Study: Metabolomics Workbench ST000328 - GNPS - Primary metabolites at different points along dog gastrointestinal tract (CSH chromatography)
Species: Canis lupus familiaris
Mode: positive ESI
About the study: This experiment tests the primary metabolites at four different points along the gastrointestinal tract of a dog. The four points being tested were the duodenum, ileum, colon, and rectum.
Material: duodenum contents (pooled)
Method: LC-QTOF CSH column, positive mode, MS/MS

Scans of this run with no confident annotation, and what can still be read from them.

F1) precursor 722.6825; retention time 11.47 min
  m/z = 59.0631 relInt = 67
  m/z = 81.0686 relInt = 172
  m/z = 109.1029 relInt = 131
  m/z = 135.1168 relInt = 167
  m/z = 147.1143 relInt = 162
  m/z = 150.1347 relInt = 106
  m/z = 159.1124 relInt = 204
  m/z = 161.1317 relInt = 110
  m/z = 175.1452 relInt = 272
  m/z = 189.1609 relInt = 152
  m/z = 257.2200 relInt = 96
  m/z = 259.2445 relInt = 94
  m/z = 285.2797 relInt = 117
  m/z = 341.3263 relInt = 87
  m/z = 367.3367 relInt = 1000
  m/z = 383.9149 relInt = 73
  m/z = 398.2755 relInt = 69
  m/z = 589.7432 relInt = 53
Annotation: [M+NH4]+ of C49H84O2; a weak lead is CCCCCCCCCC=CC=CCCCCCCCC(=O)OC1CCC2(C)C(=CCC3C2CCC2(C)C(C(C)CCC(C)C(C)C)CCC32)C1 or something close to it. Likely class: Steroids and steroid derivatives. Confidence 0.52.
Structure candidates for C49H84O2 [M+NH4]+, most likely first: CCCCCC=CCC=CCCCCCCCCCC(=O)OC1CCC2(C)C(=CCC3C2CCC2(C)C(C(C)CCC(CC)C(C)C)CCC32)C1: 30%; CCCCCCCCCCCC=CCCCCCCCC(=O)OC1CCC2(C)C(=CCC3C2CCC2(C)C(C(C)C=CC(C)C(C)C)CCC32)C1: 16%; CCCCCCCCCC=CC=CCCCCCCCC(=O)OC1CCC2(C)C(=CCC3C2CCC2(C)C(C(C)CCC(C)C(C)C)CCC32)C1: 8%; something else: 46%

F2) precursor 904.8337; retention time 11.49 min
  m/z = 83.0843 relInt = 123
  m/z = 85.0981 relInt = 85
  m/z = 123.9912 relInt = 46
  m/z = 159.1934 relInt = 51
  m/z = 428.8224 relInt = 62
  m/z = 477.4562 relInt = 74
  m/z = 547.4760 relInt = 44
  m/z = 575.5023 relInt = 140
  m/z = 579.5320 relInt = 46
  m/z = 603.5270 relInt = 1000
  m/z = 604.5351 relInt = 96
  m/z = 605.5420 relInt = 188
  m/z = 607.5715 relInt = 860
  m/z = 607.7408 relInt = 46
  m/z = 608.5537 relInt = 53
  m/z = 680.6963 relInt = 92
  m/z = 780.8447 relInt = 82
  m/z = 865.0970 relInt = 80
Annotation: Fragment formulas: 579.5320 C37H71O4+, 575.5023 C37H67O4+. Composition C57H110NO6+; not identified further.

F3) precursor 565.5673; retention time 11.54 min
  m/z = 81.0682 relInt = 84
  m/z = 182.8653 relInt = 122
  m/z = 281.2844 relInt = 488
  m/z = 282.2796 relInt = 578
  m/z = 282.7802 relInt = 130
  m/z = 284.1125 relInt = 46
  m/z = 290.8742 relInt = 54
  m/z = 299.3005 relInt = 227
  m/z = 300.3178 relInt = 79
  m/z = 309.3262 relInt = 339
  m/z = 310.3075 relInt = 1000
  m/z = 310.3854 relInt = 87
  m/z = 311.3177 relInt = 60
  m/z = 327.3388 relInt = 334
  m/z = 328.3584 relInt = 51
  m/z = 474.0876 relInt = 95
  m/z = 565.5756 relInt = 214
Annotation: Fragments: 327.3388 C20H43N2O+, 309.3262 C20H41N2+, 282.2796 C18H36NO+, 281.2844 C19H37O+. C36H73N2O2+; most likely C36H72N2O2 as [M+H]+. No structure assigned. Confidence 0.77.
Structure candidates for C36H72N2O2 [M+H]+, most likely first: N-[2-(hexadecanoylamino)ethyl]octadecanamide, CCCCCCCCCCCCCCCCCC(=O)NCCNC(=O)CCCCCCCCCCCCCCC: 34%; N-[4-(hexadecanoylamino)butyl]hexadecanamide, CCCCCCCCCCCCCCCC(=O)NCCCCNC(=O)CCCCCCCCCCCCCCC: 20%; something else: 46%

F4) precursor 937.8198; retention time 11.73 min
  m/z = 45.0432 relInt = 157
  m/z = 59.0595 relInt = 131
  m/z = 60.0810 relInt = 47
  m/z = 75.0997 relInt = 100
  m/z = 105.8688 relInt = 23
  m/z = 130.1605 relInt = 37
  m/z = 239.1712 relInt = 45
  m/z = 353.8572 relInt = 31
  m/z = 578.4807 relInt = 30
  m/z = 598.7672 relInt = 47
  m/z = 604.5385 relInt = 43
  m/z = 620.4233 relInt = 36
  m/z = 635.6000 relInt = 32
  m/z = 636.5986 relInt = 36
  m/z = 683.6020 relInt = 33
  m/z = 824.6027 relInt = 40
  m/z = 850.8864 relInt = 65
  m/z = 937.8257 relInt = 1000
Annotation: Tentative composition C59H110NaO6+. Another ion of the same compound would help confirm this.

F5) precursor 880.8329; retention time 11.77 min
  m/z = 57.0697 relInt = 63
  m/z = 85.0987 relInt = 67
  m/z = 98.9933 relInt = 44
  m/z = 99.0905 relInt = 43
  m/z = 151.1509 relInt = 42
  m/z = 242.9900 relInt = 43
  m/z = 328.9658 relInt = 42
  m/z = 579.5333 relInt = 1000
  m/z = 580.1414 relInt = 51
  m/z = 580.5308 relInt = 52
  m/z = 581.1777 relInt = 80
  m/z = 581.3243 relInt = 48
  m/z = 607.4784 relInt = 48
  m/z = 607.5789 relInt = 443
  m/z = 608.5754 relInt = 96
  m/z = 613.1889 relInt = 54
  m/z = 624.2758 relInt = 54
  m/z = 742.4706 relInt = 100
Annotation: Tentative composition C55H110NO6+.

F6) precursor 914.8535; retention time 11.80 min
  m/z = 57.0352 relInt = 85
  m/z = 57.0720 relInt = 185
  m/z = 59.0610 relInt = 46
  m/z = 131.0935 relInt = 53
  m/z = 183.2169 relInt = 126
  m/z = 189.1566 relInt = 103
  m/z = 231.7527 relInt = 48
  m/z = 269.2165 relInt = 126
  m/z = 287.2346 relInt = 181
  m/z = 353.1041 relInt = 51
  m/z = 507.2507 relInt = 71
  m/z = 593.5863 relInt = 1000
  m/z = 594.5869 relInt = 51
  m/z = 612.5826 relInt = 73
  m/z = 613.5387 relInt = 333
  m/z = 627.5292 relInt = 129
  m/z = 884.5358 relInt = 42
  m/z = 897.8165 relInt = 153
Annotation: Tentative composition C59H112NO5+.

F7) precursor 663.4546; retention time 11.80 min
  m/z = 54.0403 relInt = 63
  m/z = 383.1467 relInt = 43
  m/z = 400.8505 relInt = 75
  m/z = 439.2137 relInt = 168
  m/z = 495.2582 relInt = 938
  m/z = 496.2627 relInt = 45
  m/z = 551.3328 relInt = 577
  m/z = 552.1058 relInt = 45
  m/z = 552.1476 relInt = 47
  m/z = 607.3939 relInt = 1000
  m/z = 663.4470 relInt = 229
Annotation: Tentative composition C42H64O4P+. This scan alone may not settle the call.

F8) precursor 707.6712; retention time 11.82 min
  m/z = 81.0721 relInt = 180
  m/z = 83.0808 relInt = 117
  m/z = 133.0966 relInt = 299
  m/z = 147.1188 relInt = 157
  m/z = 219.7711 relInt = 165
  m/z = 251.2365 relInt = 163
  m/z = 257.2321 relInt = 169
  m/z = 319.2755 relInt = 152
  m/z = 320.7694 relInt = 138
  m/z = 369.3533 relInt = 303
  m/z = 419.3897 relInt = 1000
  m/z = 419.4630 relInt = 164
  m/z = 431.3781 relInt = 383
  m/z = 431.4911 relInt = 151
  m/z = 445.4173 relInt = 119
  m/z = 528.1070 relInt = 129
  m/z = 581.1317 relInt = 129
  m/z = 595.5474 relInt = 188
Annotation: Main product ions: 419.3897 C28H51O2+, 369.3533 C27H45+. A weak lead: CE 22:1, C49H86O2, [M+H]+. Much of the strong signal is not assigned to this ion.
